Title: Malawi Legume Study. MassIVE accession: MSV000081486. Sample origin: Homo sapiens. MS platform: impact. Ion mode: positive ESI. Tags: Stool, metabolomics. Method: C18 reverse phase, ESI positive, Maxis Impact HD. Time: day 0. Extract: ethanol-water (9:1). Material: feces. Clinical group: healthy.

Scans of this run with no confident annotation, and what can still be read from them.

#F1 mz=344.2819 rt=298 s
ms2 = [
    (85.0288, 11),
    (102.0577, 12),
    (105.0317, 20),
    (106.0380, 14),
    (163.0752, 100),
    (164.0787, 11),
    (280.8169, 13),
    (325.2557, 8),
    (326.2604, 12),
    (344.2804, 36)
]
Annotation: Ion formula C19H38NO4+; adduct and structure open. A better scan would help confirm this.
Peak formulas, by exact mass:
  85.0288 = C4H5O2+
  105.0317 = C7H5O+
  163.0752 = C10H11O2+
  344.2804 = precursor

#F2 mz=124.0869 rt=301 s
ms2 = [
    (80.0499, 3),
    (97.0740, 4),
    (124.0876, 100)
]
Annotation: Ion formula C6H10N3+; adduct and structure open. A better scan would help confirm this.

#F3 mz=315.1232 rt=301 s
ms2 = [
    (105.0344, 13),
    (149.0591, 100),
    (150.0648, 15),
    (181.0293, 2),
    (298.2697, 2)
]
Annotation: Likely Diethylene glycol dibenzoate, O=C(OCCOCCOC(=O)c1ccccc1)c1ccccc1 (C18H18O5, [M+H]+).
Structure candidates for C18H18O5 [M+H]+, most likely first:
  Diethylene glycol dibenzoate, O=C(OCCOCCOC(=O)c1ccccc1)c1ccccc1 0.88
  none of these 0.12
Peak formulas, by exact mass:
  105.0344 = C7H5O+ benzoyl
  149.0591 = C9H9O2+

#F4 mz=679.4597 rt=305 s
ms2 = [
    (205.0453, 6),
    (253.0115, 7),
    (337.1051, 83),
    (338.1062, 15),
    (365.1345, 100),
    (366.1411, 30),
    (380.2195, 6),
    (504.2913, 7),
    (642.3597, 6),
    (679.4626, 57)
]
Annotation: Best ion formula, uncertain: C33H68NaO12+. Another ion of the same compound would help confirm this.

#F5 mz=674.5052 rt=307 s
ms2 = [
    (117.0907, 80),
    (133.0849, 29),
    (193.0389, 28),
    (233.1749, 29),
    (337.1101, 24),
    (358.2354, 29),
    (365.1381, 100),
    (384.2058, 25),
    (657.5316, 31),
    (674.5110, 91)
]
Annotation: Best ion formula, uncertain: C33H72NO12+. A better scan would help confirm this.

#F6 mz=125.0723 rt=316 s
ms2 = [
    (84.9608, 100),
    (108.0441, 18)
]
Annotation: Best ion formula, uncertain: C6H9N2O+. A better scan would help confirm this.

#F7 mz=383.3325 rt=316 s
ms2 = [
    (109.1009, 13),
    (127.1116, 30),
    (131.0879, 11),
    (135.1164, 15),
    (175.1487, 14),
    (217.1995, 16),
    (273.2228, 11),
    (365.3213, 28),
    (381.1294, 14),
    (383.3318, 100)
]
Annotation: Best ion formula, uncertain: C27H43O+.

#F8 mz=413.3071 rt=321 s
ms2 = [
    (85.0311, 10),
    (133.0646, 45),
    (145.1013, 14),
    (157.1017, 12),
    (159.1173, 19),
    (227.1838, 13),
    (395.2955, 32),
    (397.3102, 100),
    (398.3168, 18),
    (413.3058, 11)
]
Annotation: Best ion formula, uncertain: C27H41O3+.
